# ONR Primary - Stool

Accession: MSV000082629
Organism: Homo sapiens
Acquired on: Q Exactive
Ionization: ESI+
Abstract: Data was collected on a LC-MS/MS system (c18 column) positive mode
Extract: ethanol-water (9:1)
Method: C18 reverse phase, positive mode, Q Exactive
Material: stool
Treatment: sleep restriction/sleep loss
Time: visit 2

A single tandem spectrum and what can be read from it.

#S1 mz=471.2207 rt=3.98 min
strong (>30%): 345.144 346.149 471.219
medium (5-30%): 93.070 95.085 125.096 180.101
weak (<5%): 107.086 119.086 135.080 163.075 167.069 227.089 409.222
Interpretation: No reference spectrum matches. Formula: undetermined. Fragments with one fitting formula: 125.096 C8H13O+, 95.085 C7H11+, 93.070 C7H9+.
